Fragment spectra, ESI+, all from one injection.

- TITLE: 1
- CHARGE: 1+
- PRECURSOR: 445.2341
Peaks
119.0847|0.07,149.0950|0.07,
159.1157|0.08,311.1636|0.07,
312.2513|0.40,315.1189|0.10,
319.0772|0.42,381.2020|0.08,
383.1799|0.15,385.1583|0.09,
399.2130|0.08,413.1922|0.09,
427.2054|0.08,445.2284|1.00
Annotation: Small ions: 159.1157 C12H15+, 149.0950 C10H13O+, 119.0847 C9H11+. Observed at 7.5 min.

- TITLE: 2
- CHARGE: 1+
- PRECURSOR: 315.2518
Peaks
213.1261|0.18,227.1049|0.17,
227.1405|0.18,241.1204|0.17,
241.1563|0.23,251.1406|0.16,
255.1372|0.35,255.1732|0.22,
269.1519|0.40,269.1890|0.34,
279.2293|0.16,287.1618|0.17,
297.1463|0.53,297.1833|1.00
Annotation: Best ion formula, uncertain: C18H35O4+. This spectrum alone may not be enough to confirm it. Observed at 7.6 min.

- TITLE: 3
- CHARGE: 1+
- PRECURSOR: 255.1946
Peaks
109.1003|0.33 "C8H13+ (loss of C7H14O3)",177.1627|0.20 "C13H21+ (loss of C2H6O3)",
179.1422|0.20 "C12H19O+ (loss of C3H8O2)",191.1786|0.58 "C14H23+ (loss of CH2O2 + H2O)",
195.1153|0.34,199.1094|0.20,
209.1307|0.27,211.1463|0.20,
213.1247|0.26,219.1733|0.47 "C15H23O+ (loss of 2 H2O)",
227.1419|0.30,237.1284|0.25,
237.1620|0.28,237.1828|1.00 "C15H25O2+ (loss of H2O)"
Annotation: Ion C15H27O3+, likely [M+H]+ of C15H26O3; structure open. (p = 0.89). Observed at 8.1 min.

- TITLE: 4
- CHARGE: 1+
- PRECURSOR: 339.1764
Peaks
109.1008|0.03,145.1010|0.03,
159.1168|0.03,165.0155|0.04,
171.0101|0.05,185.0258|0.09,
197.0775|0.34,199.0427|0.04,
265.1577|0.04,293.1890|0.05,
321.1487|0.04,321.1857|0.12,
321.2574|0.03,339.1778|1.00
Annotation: Best ion formula, uncertain: C16H28NaO6+. Observed at 8.3 min.

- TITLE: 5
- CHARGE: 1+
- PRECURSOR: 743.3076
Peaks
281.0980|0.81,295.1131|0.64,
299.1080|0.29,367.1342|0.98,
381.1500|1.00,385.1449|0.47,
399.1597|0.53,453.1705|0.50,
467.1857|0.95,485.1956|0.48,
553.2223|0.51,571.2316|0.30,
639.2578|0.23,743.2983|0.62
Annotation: Tentative formulas, best first: C33H52NaO17+ 0.25. Observed at 8.5 min.

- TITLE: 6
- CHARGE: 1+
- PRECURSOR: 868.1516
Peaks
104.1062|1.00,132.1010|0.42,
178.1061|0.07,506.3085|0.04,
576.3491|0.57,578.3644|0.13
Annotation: Small ions: 132.1010 C6H14NO2+, 104.1062 C5H14NO+. Often a marker: 104.1062 (choline); isomers are possible. Observed at 8.6 min.

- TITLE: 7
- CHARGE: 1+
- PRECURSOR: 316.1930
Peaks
60.0439|0.07 "C2H6NO+",86.0958|0.32 "C5H12N+",
146.1167|0.38 "C7H16NO2+ (loss of C9H14OS)",169.1037|0.51 "C10H17S+ (loss of C6H13NO3)",
186.1302|0.22 "C10H20NS+ (loss of C6H10O3)",215.1089|1.00 "C11H19O2S+ (loss of C5H11NO)",
232.1354|0.41 "C11H22NO2S+ (loss of C5H8O)",238.2155|0.12 "C15H28NO+ (loss of CH2O2S)",
256.2262|0.12 "C15H30NO2+ (loss of COS)",268.2989|0.06,
270.1884|0.07,280.2980|0.08,
298.3087|0.62,316.1947|0.22 "precursor"
Annotation: Ion C16H30NO3S+, likely [M+H]+ of C16H29NO3S; structure open. (p = 0.86). Observed at 8.9 min.

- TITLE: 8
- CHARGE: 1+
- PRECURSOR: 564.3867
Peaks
104.1062|0.82 "C5H14NO+",105.1091|0.08,
132.1010|0.27 "C6H14NO2+",178.1061|0.09 "C7H16NO4+",
184.0727|0.04,564.3849|1.00 "precursor"
Annotation: Best ion formula, uncertain: C32H54NO7+. Another ion of the same compound would help confirm this. (p = 0.57). Observed at 9.0 min.

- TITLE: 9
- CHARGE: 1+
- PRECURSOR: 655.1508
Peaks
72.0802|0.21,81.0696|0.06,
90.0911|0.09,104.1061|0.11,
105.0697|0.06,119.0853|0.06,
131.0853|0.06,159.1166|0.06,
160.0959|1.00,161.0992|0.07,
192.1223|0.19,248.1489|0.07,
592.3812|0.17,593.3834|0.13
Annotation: Small ions: 160.0959 C7H14NO3+, 119.0853 C9H11+, 105.0697 C8H9+, 104.1061 C5H14NO+, 90.0911 C4H12NO+, 81.0696 C6H9+, 72.0802 C4H10N+. Observed at 9.0 min.

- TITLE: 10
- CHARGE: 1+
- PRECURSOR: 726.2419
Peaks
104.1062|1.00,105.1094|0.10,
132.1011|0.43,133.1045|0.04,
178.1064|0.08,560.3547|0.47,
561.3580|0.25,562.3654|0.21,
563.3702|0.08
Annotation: Small ions: 132.1011 C6H14NO2+, 104.1062 C5H14NO+. Often a marker: 104.1062 (choline); isomers are possible. Observed at 9.1 min.

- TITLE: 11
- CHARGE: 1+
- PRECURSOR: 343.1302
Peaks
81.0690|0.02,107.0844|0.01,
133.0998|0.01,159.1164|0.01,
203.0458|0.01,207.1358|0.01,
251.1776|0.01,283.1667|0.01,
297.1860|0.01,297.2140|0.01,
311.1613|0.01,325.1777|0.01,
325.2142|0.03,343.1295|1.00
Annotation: Small ions: 107.0844 C8H11+, 81.0690 C6H9+. Observed at 9.1 min.

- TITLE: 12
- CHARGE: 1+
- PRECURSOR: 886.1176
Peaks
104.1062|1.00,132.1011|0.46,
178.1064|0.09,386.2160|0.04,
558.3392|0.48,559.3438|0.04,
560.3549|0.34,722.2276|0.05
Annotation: Small ions: 132.1011 C6H14NO2+, 104.1062 C5H14NO+. Often a marker: 104.1062 (choline); isomers are possible. Observed at 9.2 min.

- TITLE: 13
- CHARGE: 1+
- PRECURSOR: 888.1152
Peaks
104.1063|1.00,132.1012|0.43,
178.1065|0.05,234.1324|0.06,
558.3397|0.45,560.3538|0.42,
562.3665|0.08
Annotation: Small ions: 132.1012 C6H14NO2+, 104.1063 C5H14NO+. Often a marker: 104.1063 (choline); isomers are possible. Observed at 9.3 min.

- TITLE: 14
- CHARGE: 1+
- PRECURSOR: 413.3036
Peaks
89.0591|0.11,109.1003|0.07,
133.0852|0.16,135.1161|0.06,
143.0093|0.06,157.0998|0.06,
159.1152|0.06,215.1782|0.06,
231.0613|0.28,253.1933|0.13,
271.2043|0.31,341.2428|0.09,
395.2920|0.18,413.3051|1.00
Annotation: Mass differences fit H2O to 395.2920. Small ions: 157.0998 C12H13+, 135.1161 C10H15+, 133.0852 C6H13O3+, 109.1003 C8H13+, 89.0591 C4H9O2+. Often a marker: 133.0852 (polyethylene glycol unit), 89.0591 (polyethylene glycol unit); isomers are possible. Observed at 9.5 min.

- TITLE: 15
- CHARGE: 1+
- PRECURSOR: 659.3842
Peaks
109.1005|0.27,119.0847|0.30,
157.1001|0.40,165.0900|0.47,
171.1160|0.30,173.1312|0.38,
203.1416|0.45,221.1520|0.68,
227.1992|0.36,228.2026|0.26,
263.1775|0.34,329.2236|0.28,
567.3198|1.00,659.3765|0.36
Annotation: Tentative formulas, best first: C31H55N4O11+ 0.12; C41H56O5P+ 0.10. Small ions: 173.1312 C13H17+, 171.1160 C13H15+, 165.0900 C10H13O2+, 157.1001 C12H13+, 119.0847 C9H11+, 109.1005 C8H13+. Observed at 9.7 min.

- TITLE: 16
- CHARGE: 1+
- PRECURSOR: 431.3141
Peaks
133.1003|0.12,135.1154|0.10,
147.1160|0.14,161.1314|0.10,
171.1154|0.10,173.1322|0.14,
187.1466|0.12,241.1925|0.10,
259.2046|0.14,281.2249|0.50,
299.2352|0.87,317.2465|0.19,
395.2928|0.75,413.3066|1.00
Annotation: Mass differences fit 2 H2O to 395.2928. Small ions: 171.1154 C13H15+, 161.1314 C12H17+, 147.1160 C11H15+, 133.1003 C10H13+. Observed at 10.0 min.

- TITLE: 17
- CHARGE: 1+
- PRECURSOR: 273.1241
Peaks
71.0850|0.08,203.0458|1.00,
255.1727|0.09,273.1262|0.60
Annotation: Tentative formulas, best first: C13H22O4P+ 0.17. Small ions: 71.0850 C5H11+. Observed at 10.1 min.

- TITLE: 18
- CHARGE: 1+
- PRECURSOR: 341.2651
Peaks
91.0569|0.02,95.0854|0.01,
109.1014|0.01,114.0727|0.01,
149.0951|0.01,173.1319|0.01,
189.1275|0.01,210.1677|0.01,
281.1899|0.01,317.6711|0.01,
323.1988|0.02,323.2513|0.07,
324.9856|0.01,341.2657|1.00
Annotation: Composition C18H38NaO4+; not identified further. Another ion of the same compound would help confirm this. Observed at 10.2 min.

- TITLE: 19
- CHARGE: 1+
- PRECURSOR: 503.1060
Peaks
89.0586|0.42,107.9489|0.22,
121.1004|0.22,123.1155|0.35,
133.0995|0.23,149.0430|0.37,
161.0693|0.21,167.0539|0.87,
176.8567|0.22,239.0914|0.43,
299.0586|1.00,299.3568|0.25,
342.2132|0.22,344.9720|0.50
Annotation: Likely metal adduct ion. A better scan would help confirm this. (p = 0.93). Observed at 10.7 min.

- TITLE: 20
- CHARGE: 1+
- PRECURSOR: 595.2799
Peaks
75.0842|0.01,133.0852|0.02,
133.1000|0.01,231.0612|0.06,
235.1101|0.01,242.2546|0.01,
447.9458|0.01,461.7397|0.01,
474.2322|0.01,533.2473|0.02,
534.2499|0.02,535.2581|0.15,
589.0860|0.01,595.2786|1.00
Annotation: Mass differences fit C2H4O2 to 535.2581. Small ions: 133.1000 C10H13+, 133.0852 C6H13O3+. Observed at 10.7 min.

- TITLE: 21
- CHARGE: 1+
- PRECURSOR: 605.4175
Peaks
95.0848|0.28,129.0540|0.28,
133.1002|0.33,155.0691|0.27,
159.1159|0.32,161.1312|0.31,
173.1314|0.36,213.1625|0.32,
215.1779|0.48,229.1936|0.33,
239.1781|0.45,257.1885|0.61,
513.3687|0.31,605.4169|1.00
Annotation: Tentative formulas, best first: C39H57O5+ 0.90; C31H61N2O7S+ 0.10. Top candidate: [M+H]+ of C39H56O5. Assuming C39H57O5+: assigned ions: 513.3687 C36H49O2+, 257.1885 C18H25O+, 239.1781 C18H23+, 229.1936 C17H25+, 215.1779 C16H23+, 213.1625 C16H21+, 173.1314 C13H17+, 161.1312 C12H17+, 159.1159 C12H15+, 155.0691 C8H11O3+, 133.1002 C10H13+, 129.0540 C6H9O3+, 95.0848 C7H11+. Observed at 10.9 min.

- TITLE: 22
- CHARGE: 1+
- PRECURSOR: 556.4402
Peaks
57.0693|0.09 "C4H9+",71.0849|0.16 "C5H11+",
73.0641|0.05 "C4H9O+",85.1005|0.18 "C6H13+",
87.0434|0.05 "C4H7O2+",89.0589|1.00 "C4H9O2+",
117.0902|0.07 "C6H13O2+",130.0855|0.06,
133.0850|0.81 "C6H13O3+",134.0883|0.05,
177.1110|0.22 "C8H17O4+"
Annotation: Tentatively Octaethylene glycol monododecyl ether, CCCCCCCCCCCCOCCOCCOCCOCCOCCOCCOCCOCCO or a related isomer (C28H58O9, [M+NH4]+). (p = 0.57). Observed at 11.3 min.
Ranked candidates for C28H58O9 [M+NH4]+: Octaethylene glycol monododecyl ether, CCCCCCCCCCCCOCCOCCOCCOCCOCCOCCOCCOCCO (0.57); none of these (0.43)

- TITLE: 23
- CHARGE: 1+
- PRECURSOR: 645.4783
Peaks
281.1707|0.04 "C14H26NaO4+",359.3009|0.58 "C21H40N2NaO+",
360.3069|0.09,405.3067|0.04 "C22H42N2NaO3+",
435.2427|0.04 "C21H36N2NaO6+",557.4249|0.42 "C32H58N2NaO4+ (loss of C4H8O2)",
558.4285|0.12,603.4658|0.06 "C34H64N2NaO5+ (loss of C2H2O)",
645.4772|1.00 "precursor"
Annotation: Ion C36H66N2NaO6+, likely [M+Na]+ of C36H66N2O6; structure open. (p = 0.71). Observed at 11.4 min.

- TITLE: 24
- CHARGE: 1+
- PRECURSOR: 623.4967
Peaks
278.2823|0.34 "C19H36N+",337.3196|0.15 "C21H41N2O+",
338.3033|0.69 "C21H40NO2+",341.3149|0.14 "C20H41N2O2+",
383.3232|0.10,493.4335|1.00 "C30H57N2O3+ (loss of C6H10O3)",
511.4445|0.11 "C30H59N2O4+ (loss of C6H8O2)",581.4857|0.27 "C34H65N2O5+ (loss of C2H2O)"
Annotation: Best ion formula, uncertain: C36H67N2O6+. (p = 0.51). Observed at 11.4 min.

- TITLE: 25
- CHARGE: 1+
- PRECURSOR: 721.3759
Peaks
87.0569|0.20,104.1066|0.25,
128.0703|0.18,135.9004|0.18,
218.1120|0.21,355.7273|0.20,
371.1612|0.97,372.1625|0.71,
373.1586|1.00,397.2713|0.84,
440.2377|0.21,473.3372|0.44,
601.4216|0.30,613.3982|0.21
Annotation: Mass differences fit C12H20O10 to 397.2713. Small ions: 104.1066 C5H14NO+. Often a marker: 104.1066 (choline); isomers are possible. Observed at 11.6 min.

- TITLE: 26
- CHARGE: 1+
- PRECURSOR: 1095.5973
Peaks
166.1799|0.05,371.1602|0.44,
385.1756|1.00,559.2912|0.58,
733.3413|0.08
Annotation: Best ion formula, uncertain: C66H90NaO8P2+. Another ion of the same compound would help confirm this. Observed at 11.7 min.

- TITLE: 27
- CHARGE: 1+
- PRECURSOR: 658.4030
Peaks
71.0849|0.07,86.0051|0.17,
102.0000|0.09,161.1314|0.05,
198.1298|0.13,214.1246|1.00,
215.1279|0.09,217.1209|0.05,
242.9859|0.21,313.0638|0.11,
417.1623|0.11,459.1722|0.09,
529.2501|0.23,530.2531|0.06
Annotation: Small ions: 161.1314 C12H17+, 71.0849 C5H11+. Observed at 12.1 min.

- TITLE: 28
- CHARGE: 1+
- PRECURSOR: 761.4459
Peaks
230.9922|0.06 "C6H8NaO6S+",249.0022|0.04,
285.2406|0.06 "C17H33O3+",307.2225|0.04 "C17H32NaO3+",
325.2330|0.39 "C17H34NaO4+",535.4300|1.00 "C31H60NaO5+",
536.4335|0.12
Annotation: A weak lead: SQDG 28:0, C37H70O12S, [M+Na]+. (p = 0.69). Observed at 12.9 min.

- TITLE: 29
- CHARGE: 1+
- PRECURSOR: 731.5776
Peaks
95.0847|0.12 "C7H11+",159.1007|0.05 "C8H15O3+",
181.0825|0.56 "C8H14NaO3+",239.2357|0.06 "C16H31O+",
447.3037|0.04,453.3552|0.28 "C27H49O5+",
461.3199|0.05 "C26H46NaO5+",475.3362|1.00 "C27H48NaO5+",
503.3670|0.04 "C29H52NaO5+",551.4995|0.28 "C35H67O4+ (loss of C8H13NaO3)",
573.4833|0.17,731.5750|0.74 "precursor"
Annotation: Best ion formula, uncertain: C43H80NaO7+. Observed at 12.9 min.

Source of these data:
Source given for the study: environmental samples
Acquired on: LTQ Orbitrap Elite
Material: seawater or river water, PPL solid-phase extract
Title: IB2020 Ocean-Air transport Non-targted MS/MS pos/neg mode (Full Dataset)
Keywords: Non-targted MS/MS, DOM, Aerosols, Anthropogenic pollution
